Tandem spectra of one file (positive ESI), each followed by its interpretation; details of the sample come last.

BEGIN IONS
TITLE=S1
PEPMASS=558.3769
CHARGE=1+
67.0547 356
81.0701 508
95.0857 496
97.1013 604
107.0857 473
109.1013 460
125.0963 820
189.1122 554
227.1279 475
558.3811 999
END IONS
Ion formula probably C33H52NO6+. This ion alone may not settle the call. Observed at 307 s.
Peak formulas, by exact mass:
- m/z 67.0547 C5H7+
- m/z 81.0701 C6H9+
- m/z 95.0857 C7H11+
- m/z 97.1013 C7H13+
- m/z 107.0857 C8H11+
- m/z 109.1013 C8H13+
- m/z 189.1122 C9H17O4+
- m/z 227.1279 C12H19O4+
- m/z 558.3811 C33H52NO6+ (precursor)

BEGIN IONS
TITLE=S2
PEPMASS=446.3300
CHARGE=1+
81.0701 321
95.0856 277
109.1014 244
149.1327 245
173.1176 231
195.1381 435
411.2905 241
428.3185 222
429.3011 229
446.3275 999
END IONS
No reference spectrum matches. Tentative formulas, best first: C24H48NO4S+ (score 0.83, explains 86%). The first would be C24H47NO4S as [M+H]+. If C24H48NO4S+: fragments: 428.3185 C24H46NO3S+, 195.1381 C12H19O2+, 173.1176 C9H17O3+, 149.1327 C11H17+, 109.1014 C8H13+, 95.0856 C7H11+, 81.0701 C6H9+. Losses from the precursor: H2O to 428.3185. Observed at 313 s.

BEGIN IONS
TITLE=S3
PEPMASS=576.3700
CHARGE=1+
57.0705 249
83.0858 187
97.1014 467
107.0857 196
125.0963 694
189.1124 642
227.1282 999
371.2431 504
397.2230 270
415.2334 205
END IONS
Ion formula probably C29H54NO10+. Observed at 320 s.
Peak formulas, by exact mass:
- m/z 57.0705 C4H9+
- m/z 83.0858 C6H11+
- m/z 97.1014 C7H13+
- m/z 107.0857 C8H11+
- m/z 189.1124 C9H17O4+
- m/z 227.1282 C12H19O4+
- m/z 371.2431 C20H35O6+
- m/z 415.2334 C21H35O8+

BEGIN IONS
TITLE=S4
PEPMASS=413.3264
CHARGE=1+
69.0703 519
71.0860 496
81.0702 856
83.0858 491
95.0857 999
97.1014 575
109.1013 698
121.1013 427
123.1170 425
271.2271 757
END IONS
Ion formula probably C24H45O5+. This ion alone may not settle the call. Observed at 334 s.
Peak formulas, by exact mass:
- m/z 69.0703 C5H9+
- m/z 71.0860 C5H11+
- m/z 81.0702 C6H9+
- m/z 83.0858 C6H11+
- m/z 95.0857 C7H11+
- m/z 97.1014 C7H13+
- m/z 109.1013 C8H13+
- m/z 123.1170 C9H15+
- m/z 271.2271 C16H31O3+

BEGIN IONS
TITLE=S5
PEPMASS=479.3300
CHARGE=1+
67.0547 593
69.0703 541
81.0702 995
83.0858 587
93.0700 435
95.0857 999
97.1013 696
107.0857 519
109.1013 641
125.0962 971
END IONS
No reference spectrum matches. Formula: undetermined. Small ions: 109.1013 C8H13+, 107.0857 C8H11+, 97.1013 C7H13+, 95.0857 C7H11+, 93.0700 C7H9+, 83.0858 C6H11+, 81.0702 C6H9+, 69.0703 C5H9+, 67.0547 C5H7+. Observed at 318 s.

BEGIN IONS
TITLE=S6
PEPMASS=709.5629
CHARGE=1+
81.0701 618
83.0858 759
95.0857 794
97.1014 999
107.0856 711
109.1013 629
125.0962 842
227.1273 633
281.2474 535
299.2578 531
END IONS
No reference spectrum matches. Tentative formulas, best first: C42H77O8+ (score 0.55, explains 100%); C41H78N2O5P+ (score 0.12, explains 100%). The first would be C42H76O8 as [M+H]+. If C42H77O8+: peaks explained: 299.2578 C18H35O3+, 281.2474 C18H33O2+, 227.1273 C12H19O4+, 109.1013 C8H13+, 107.0856 C8H11+, 97.1014 C7H13+, 95.0857 C7H11+, 83.0858 C6H11+, 81.0701 C6H9+. Observed at 300 s.

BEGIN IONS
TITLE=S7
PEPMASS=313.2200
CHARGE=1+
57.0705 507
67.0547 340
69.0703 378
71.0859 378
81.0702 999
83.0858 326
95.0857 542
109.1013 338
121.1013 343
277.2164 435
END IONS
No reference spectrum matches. Tentative formulas, best first: C18H33O2S+ (score 0.26, explains 96%). Small ions: 109.1013 C8H13+, 95.0857 C7H11+, 83.0858 C6H11+, 81.0702 C6H9+, 71.0859 C5H11+, 69.0703 C5H9+, 67.0547 C5H7+, 57.0705 C4H9+. Observed at 314 s.

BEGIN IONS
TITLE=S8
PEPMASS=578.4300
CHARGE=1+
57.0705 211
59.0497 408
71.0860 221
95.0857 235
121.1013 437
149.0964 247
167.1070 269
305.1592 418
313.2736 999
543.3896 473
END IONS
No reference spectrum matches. Formula: undetermined. Small ions: 149.0964 C10H13O+, 95.0857 C7H11+, 71.0860 C5H11+, 59.0497 C3H7O+, 57.0705 C4H9+. Observed at 340 s.

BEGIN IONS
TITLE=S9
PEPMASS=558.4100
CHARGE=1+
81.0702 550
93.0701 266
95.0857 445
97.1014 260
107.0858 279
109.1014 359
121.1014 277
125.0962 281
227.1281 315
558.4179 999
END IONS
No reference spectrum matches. Formula: undetermined. Small ions: 109.1014 C8H13+, 107.0858 C8H11+, 97.1014 C7H13+, 95.0857 C7H11+, 93.0701 C7H9+, 81.0702 C6H9+. Observed at 337 s.

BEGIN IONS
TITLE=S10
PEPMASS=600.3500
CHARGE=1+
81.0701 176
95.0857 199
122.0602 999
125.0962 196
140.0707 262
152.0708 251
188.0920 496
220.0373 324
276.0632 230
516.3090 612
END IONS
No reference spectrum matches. Tentative formulas, best first: C27H55NO11P+ (score 0.30, explains 100%). Small ions: 152.0708 C8H10NO2+, 122.0602 C7H8NO+, 95.0857 C7H11+, 81.0701 C6H9+. Observed at 307 s.

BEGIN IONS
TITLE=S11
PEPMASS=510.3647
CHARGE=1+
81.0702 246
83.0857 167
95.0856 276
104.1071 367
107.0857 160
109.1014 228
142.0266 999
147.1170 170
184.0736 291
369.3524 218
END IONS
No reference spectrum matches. Formula: undetermined. Small ions: 147.1170 C11H15+, 109.1014 C8H13+, 107.0857 C8H11+, 104.1071 C5H14NO+, 95.0856 C7H11+, 83.0857 C6H11+, 81.0702 C6H9+. Commonly read as 104.1071 (choline), though other structures fit. Observed at 317 s.

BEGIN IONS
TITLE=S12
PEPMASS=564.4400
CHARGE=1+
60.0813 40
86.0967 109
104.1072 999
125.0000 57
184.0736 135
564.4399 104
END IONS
Ion C30H63NO6P+, likely [M+H]+ of C30H62NO6P; structure open. Likely class: Glycerophospholipids. Observed at 332 s.
Peak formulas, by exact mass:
- m/z 86.0967 C5H12N+
- m/z 104.1072 C5H14NO+
- m/z 125.0000 C2H6O4P+
- m/z 184.0736 C5H15NO4P+
- m/z 564.4399 C30H63NO6P+ (precursor)

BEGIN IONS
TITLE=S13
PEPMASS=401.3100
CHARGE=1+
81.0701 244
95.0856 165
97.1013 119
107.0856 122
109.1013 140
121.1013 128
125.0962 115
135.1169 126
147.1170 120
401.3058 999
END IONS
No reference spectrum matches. Formula: undetermined. Small ions: 147.1170 C11H15+, 135.1169 C10H15+, 109.1013 C8H13+, 107.0856 C8H11+, 97.1013 C7H13+, 95.0856 C7H11+, 81.0701 C6H9+. Observed at 314 s.

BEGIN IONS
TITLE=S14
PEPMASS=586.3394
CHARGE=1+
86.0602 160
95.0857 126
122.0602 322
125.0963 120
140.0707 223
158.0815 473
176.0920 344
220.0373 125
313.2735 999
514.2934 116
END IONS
Ion formula probably C26H53NO11P+. Observed at 303 s.
Peak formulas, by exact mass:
- m/z 86.0602 C4H8NO+
- m/z 95.0857 C7H11+
- m/z 122.0602 C7H8NO+
- m/z 140.0707 C7H10NO2+
- m/z 158.0815 C7H12NO3+
- m/z 176.0920 C7H14NO4+
- m/z 220.0373 C7H11NO5P+
- m/z 313.2735 C19H37O3+
- m/z 514.2934 C26H45NO7P+ (H8O4 lost)

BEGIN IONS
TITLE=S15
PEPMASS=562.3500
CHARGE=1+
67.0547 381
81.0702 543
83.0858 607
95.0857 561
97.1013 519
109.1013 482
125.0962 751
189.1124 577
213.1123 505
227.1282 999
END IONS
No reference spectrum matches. Tentative formulas, best first: C28H53NO8P+ (score 0.41, explains 100%); C30H48N3O7+ (score 0.09, explains 100%). Small ions: 109.1013 C8H13+, 97.1013 C7H13+, 95.0857 C7H11+, 83.0858 C6H11+, 81.0702 C6H9+, 67.0547 C5H7+. Observed at 317 s.

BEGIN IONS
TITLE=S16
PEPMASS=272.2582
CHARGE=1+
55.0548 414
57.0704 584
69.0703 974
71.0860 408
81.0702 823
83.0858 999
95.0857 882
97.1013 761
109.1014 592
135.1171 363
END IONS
Ion C16H34NO2+, likely [M+NH4]+ of C16H30O2; structure open. Observed at 329 s.
Peak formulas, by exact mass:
- m/z 55.0548 C4H7+
- m/z 57.0704 C4H9+
- m/z 69.0703 C5H9+
- m/z 71.0860 C5H11+
- m/z 81.0702 C6H9+
- m/z 83.0858 C6H11+
- m/z 95.0857 C7H11+
- m/z 97.1013 C7H13+
- m/z 109.1014 C8H13+
- m/z 135.1171 C10H15+

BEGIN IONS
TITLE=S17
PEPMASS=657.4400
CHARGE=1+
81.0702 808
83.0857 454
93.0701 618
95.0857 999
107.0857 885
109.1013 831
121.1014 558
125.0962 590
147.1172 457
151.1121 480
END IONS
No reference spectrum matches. Tentative formulas, best first: C32H65O13+ (score 0.30, explains 100%). Small ions: 151.1121 C10H15O+, 147.1172 C11H15+, 109.1013 C8H13+, 107.0857 C8H11+, 95.0857 C7H11+, 93.0701 C7H9+, 83.0857 C6H11+, 81.0702 C6H9+. Observed at 321 s.

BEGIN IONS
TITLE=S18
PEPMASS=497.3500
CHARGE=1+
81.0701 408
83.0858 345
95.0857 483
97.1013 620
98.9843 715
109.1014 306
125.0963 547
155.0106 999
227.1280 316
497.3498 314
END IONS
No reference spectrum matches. Formula: undetermined. Small ions: 109.1014 C8H13+, 97.1013 C7H13+, 95.0857 C7H11+, 83.0858 C6H11+, 81.0701 C6H9+. Observed at 320 s.

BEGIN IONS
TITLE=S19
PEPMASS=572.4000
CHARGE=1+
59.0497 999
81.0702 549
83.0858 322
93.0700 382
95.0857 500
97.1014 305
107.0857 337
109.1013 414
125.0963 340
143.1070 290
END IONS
Ion formula probably C27H58NO11+. This spectrum alone may not be enough to confirm it. Observed at 335 s.
Peak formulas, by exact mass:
- m/z 59.0497 C3H7O+
- m/z 81.0702 C6H9+
- m/z 83.0858 C6H11+
- m/z 93.0700 C7H9+
- m/z 95.0857 C7H11+
- m/z 97.1014 C7H13+
- m/z 107.0857 C8H11+
- m/z 109.1013 C8H13+
- m/z 143.1070 C8H15O2+
Candidates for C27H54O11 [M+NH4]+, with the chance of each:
- CCCCCCCCC(=O)OCCOCCOCCOCCOCCOCCOCCOCCOCCO 39%
- not listed 61%

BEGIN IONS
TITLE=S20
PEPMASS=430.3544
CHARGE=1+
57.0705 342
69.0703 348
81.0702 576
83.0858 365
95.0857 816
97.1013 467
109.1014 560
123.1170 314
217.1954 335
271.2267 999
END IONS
Ion formula probably C24H48NO5+. This ion alone may not settle the call. Observed at 334 s.
Peak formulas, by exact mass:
- m/z 57.0705 C4H9+
- m/z 69.0703 C5H9+
- m/z 81.0702 C6H9+
- m/z 83.0858 C6H11+
- m/z 95.0857 C7H11+
- m/z 97.1013 C7H13+
- m/z 109.1014 C8H13+
- m/z 123.1170 C9H15+
- m/z 217.1954 C16H25+
- m/z 271.2267 C16H31O3+

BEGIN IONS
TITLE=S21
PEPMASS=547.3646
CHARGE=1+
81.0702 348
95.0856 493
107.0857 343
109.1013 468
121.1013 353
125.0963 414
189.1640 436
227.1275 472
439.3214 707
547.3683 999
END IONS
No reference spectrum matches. Tentative formulas, best first: C32H51O7+ (score 0.43, explains 96%). Small ions: 109.1013 C8H13+, 107.0857 C8H11+, 95.0856 C7H11+, 81.0702 C6H9+. Observed at 325 s.

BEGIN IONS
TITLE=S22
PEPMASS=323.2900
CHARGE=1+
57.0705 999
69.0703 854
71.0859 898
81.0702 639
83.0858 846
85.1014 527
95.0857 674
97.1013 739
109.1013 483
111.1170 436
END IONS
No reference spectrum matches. Formula: undetermined. Small ions: 111.1170 C8H15+, 109.1013 C8H13+, 97.1013 C7H13+, 95.0857 C7H11+, 85.1014 C6H13+, 83.0858 C6H11+, 81.0702 C6H9+, 71.0859 C5H11+, 69.0703 C5H9+, 57.0705 C4H9+. Observed at 328 s.

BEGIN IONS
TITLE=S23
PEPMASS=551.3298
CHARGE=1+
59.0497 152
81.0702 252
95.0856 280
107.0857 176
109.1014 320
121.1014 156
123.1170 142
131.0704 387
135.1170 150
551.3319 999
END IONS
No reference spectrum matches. Tentative formulas, best first: C33H47N2O3S+ (score 0.11, explains 100%). Small ions: 135.1170 C10H15+, 131.0704 C6H11O3+, 123.1170 C9H15+, 109.1014 C8H13+, 107.0857 C8H11+, 95.0856 C7H11+, 81.0702 C6H9+, 59.0497 C3H7O+. Observed at 334 s.

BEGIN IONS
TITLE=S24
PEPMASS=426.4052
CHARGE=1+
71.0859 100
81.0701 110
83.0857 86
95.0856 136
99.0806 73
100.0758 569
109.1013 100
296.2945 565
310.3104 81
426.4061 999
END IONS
Ion C25H52N3O2+, likely [M+H]+ of C25H51N3O2; structure open. Observed at 310 s.
Peak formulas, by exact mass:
- m/z 71.0859 C5H11+
- m/z 81.0701 C6H9+
- m/z 83.0857 C6H11+
- m/z 95.0856 C7H11+
- m/z 99.0806 C6H11O+
- m/z 100.0758 C5H10NO+
- m/z 109.1013 C8H13+
- m/z 296.2945 C19H38NO+
- m/z 310.3104 C20H40NO+
- m/z 426.4061 C25H52N3O2+ (precursor)

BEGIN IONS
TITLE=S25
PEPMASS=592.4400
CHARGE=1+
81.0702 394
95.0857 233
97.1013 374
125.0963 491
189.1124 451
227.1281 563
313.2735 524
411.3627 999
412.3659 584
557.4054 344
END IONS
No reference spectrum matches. Formula: undetermined. Losses from the precursor: H2O + NH3 to 557.4054. Small ions: 97.1013 C7H13+, 95.0857 C7H11+, 81.0702 C6H9+. Observed at 343 s.

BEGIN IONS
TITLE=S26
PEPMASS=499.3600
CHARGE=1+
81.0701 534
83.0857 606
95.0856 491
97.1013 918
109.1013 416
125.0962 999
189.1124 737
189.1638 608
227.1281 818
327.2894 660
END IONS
Ion formula probably C28H51O7+. Observed at 318 s.
Peak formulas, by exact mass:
- m/z 81.0701 C6H9+
- m/z 83.0857 C6H11+
- m/z 95.0856 C7H11+
- m/z 97.1013 C7H13+
- m/z 109.1013 C8H13+
- m/z 189.1124 C9H17O4+
- m/z 189.1638 C14H21+
- m/z 227.1281 C12H19O4+
- m/z 327.2894 C20H39O3+

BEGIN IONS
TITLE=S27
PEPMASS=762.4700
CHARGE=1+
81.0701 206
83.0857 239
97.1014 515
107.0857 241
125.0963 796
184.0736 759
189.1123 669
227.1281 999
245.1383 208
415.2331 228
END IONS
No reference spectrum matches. Formula: undetermined. Small ions: 107.0857 C8H11+, 97.1014 C7H13+, 83.0857 C6H11+, 81.0701 C6H9+. Observed at 312 s.

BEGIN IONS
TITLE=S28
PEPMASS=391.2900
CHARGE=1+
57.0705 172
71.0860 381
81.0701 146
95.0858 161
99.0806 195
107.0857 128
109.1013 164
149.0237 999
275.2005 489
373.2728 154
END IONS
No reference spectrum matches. Formula: undetermined. Small ions: 109.1013 C8H13+, 107.0857 C8H11+, 99.0806 C6H11O+, 95.0858 C7H11+, 81.0701 C6H9+, 71.0860 C5H11+, 57.0705 C4H9+. Observed at 331 s.

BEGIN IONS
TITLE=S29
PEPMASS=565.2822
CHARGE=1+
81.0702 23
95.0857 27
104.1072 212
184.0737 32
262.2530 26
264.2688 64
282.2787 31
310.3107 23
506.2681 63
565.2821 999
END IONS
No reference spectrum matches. Formula: undetermined. Small ions: 104.1072 C5H14NO+, 95.0857 C7H11+, 81.0702 C6H9+. Commonly read as 104.1072 (choline), though other structures fit. Observed at 338 s.

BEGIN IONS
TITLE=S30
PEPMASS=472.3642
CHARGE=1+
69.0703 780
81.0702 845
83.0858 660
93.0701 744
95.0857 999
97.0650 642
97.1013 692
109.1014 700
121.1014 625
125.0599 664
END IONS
Ion formula probably C26H50NO6+. This ion alone may not settle the call. Observed at 335 s.
Peak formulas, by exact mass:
- m/z 69.0703 C5H9+
- m/z 81.0702 C6H9+
- m/z 83.0858 C6H11+
- m/z 93.0701 C7H9+
- m/z 95.0857 C7H11+
- m/z 97.0650 C6H9O+
- m/z 97.1013 C7H13+
- m/z 109.1014 C8H13+
- m/z 125.0599 C7H9O2+

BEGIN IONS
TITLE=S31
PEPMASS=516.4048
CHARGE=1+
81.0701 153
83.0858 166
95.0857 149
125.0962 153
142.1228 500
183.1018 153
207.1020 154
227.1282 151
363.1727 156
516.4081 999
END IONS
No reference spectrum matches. Formula: undetermined. Small ions: 142.1228 C8H16NO+, 95.0857 C7H11+, 83.0858 C6H11+, 81.0701 C6H9+. Observed at 342 s.

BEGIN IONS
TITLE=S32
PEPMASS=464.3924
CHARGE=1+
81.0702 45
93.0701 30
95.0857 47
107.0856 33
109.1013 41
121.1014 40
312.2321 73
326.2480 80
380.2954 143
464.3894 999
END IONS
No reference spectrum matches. Formula: undetermined. Small ions: 109.1013 C8H13+, 107.0856 C8H11+, 95.0857 C7H11+, 93.0701 C7H9+, 81.0702 C6H9+. Observed at 337 s.

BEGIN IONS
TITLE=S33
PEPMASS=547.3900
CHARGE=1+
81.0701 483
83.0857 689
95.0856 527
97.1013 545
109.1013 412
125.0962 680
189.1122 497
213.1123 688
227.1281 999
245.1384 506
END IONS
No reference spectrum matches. Formula: undetermined. Small ions: 109.1013 C8H13+, 97.1013 C7H13+, 95.0856 C7H11+, 83.0857 C6H11+, 81.0701 C6H9+. Observed at 309 s.

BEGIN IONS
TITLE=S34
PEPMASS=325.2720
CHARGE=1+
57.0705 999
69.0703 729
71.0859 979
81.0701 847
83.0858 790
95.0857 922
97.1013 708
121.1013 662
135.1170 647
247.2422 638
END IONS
Ion formula probably C20H37O3+. This scan alone may not settle the call. Observed at 322 s.
Peak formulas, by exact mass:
- m/z 57.0705 C4H9+
- m/z 69.0703 C5H9+
- m/z 71.0859 C5H11+
- m/z 81.0701 C6H9+
- m/z 83.0858 C6H11+
- m/z 95.0857 C7H11+
- m/z 97.1013 C7H13+
- m/z 135.1170 C10H15+
- m/z 247.2422 C18H31+ (C2H6O3 lost)

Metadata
Source: Homo sapiens
MS platform: Q Exactive
Material: feces
Method: C18 positive ESI, Q Exactive
Extract: ethanol-water (9:1)
Clinical group: healthy
Dataset: Amerindians UrbanizationGradient
